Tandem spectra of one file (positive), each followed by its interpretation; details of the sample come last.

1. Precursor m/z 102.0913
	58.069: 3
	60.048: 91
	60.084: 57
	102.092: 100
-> Best ion formula, uncertain: C5H12NO+. Observed at 1.3 min.

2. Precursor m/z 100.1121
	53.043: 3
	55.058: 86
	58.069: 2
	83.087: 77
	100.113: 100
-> Ion formula C6H14N+; adduct and structure open. Observed at 0.9 min.

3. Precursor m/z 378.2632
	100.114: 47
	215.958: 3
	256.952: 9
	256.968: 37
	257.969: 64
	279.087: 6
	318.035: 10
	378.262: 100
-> Best ion formula, uncertain: C20H37NNaO4+. Another ion of the same compound would help confirm this. Much of the strong signal is not assigned to this ion. Observed at 1.1 min.

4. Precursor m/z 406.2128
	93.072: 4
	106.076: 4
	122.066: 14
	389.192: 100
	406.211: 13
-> Best ion formula, uncertain: C22H30NO6+. What was isolated is the M+2 isotope of that ion. Observed at 0.5 min.

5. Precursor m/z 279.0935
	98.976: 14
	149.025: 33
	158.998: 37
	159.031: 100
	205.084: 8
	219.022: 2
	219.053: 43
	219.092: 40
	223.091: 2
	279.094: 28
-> Reads as metal adduct ion. Observed at 1.0 min.

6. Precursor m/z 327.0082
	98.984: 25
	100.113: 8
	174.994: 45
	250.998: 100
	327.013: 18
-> Best ion formula, uncertain: C9H19Cl3O4P+. This spectrum alone may not be enough to confirm it. Observed at 0.1 min.

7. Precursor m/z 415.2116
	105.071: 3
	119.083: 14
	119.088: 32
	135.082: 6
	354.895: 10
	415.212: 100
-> Best ion formula, uncertain: C24H31O6+. Observed at 0.5 min.

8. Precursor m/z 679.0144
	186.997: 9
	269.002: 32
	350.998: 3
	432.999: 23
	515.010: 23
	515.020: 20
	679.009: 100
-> Probably not a sample metabolite as such: salt cluster ion, C16H24O16Na9+. Observed at 0.4 min.

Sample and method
Organism or sample type: Rattus norvegicus
Method: positive mode
Material: lipid standards
Run type: standard
Data set: Metabolomics Workbench ST000671 - GNPS - LCR/HCR rat mitochondrial study
